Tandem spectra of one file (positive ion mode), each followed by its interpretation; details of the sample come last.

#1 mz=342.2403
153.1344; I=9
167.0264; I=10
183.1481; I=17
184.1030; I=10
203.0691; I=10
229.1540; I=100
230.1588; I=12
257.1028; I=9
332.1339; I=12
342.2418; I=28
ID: Tentatively diprotin A, CCC(C)C(N)C(=O)N1CCCC1C(=O)NC(C(=O)O)C(C)CC or a related isomer (C17H31N3O4, [M+H]+). (p = 0.57). RT = 2.5 min.
Peak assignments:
  229.1540 C11H21N2O3+
  183.1481 C10H19N2O+
Chance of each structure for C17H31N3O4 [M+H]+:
  34% diprotin A, CCC(C)C(N)C(=O)N1CCCC1C(=O)NC(C(=O)O)C(C)CC
  6% CCC(C)C(N)C(=O)N1CCC(C(=O)NC(C(=O)O)C(C)C)CC1
  60% none of these

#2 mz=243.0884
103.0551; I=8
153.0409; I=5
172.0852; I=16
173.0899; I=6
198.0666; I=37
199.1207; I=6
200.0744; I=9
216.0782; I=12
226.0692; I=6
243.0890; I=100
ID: [M+H]+ of C12H10N4O2, probably lumichrome, Cc1cc2nc3[nH]c(=O)[nH]c(=O)c3nc2cc1C. (p = 0.87). RT = 3.0 min.
Peak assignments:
  243.0890 C12H11N4O2+ (precursor)
  198.0666 C11H8N3O+ loss of CH3NO
  172.0852 C10H10N3+ loss of C2HNO2
  153.0409 C5H5N4O2+ loss of C7H6
  103.0551 C8H7+
Chance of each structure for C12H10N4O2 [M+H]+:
  87% lumichrome, Cc1cc2nc3[nH]c(=O)[nH]c(=O)c3nc2cc1C
  13% none of these

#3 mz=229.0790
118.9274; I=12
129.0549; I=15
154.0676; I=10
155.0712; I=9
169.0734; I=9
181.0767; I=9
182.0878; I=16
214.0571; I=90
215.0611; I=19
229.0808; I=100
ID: Likely formula C13H12N2S ([M+H]+, ion C13H13N2S+). This scan alone may not settle the call. (p = 0.91). RT = 3.2 min.
Peak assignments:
  229.0808 C13H13N2S+ (precursor)
  181.0767 C12H9N2+ loss of CH4S
  169.0734 C11H9N2+ loss of C2H4S
Chance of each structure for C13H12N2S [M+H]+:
  20% 1-methyl-4-methylthio-beta-carboline, CSc1cnc(C)c2[nH]c3ccccc3c12
  80% none of these

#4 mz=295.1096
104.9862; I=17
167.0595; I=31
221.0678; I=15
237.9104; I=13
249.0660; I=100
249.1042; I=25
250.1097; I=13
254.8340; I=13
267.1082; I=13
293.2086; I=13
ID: Tentative composition C17H15N2O3+. (p = 0.59). RT = 4.3 min.
Peak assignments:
  267.1082 C16H15N2O2+ loss of CO
  249.0660 C15H9N2O2+ loss of C2H6O
  221.0678 C14H9N2O+ loss of C3H6O2
  167.0595 C11H7N2+

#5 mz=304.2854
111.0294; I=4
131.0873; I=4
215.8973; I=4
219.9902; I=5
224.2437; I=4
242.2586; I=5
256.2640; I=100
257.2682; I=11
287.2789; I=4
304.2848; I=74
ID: Tentative composition C17H38NO3+. (p = 0.52). RT = 4.8 min.
Peak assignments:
  304.2848 C17H38NO3+ (precursor)
  256.2640 C16H34NO+ loss of CH4O2

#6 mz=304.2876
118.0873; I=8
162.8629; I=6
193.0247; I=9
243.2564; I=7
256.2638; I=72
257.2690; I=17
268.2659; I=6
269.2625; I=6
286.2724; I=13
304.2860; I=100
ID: Tentatively N,N-bis(2-hydroxyethyl)tridecan-1-amine oxide, CCCCCCCCCCCCC[N+]([O-])(CCO)CCO or a related isomer (C17H37NO3, [M+H]+). Class: Organonitrogen compounds. (p = 0.65). RT = 4.9 min.
Peak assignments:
  304.2860 C17H38NO3+ (precursor)
  286.2724 C17H36NO2+ loss of H2O
  256.2638 C16H34NO+ loss of CH4O2
  118.0873 C5H12NO2+
Chance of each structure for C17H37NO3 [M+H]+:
  65% N,N-bis(2-hydroxyethyl)tridecan-1-amine oxide, CCCCCCCCCCCCC[N+]([O-])(CCO)CCO
  35% none of these

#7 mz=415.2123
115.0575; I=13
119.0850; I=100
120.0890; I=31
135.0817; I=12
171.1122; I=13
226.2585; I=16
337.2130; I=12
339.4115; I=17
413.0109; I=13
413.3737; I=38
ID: Tentative composition C24H31O6+. Much of the strong signal is not assigned to this ion. RT = 5.2 min

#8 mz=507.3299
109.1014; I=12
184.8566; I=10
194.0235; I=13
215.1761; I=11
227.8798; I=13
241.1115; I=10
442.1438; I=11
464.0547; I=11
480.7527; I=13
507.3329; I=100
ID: Tentative composition C27H48NaO7+. Another ion of the same compound would help confirm this. RT = 6.3 min

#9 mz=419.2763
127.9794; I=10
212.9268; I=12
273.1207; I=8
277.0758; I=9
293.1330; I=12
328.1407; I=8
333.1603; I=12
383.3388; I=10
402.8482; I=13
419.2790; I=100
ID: Tentative composition C23H40NaO5+. Another ion of the same compound would help confirm this. RT = 6.4 min

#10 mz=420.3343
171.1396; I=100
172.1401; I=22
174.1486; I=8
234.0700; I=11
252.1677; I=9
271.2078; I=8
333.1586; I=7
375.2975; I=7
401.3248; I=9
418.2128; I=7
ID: Tentative composition C22H46NO6+. RT = 7.3 min

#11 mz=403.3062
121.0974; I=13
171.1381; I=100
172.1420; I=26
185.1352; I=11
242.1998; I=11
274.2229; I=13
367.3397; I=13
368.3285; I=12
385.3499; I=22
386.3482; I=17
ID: Tentative composition C22H43O6+. Much of the strong signal is not assigned to this ion. RT = 7.3 min

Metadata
Source: Propionibacterium acnes
Instrument: maXis
Medium: LB
Title: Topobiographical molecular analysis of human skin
